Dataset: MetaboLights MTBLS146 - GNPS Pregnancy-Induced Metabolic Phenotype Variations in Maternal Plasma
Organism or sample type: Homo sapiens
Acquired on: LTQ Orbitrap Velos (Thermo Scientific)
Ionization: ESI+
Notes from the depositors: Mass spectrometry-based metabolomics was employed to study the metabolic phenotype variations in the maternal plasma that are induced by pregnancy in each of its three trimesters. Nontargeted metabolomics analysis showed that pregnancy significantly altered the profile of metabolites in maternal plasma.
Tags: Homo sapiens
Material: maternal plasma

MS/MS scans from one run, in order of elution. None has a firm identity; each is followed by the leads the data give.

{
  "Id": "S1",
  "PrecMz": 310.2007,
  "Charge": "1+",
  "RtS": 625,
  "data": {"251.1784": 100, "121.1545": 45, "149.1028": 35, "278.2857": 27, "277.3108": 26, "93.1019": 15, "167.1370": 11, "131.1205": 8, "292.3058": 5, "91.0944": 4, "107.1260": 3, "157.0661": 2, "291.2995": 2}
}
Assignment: Best ion formula, uncertain: C15H29NNaO4+. This ion alone may not settle the call. Some main peaks are unassigned, so the spectrum may be mixed.

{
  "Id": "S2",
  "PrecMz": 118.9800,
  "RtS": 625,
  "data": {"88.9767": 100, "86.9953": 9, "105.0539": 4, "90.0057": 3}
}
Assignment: Likely inorganic or metal-containing ion. This scan alone may not settle the call. (p = 0.78)

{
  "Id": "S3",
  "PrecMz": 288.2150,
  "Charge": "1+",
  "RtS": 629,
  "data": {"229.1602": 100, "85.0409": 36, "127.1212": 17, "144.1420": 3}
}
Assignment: Best ion formula, uncertain: C15H30NO4+. This scan alone may not settle the call. Some main peaks are unassigned, so the spectrum may be mixed.
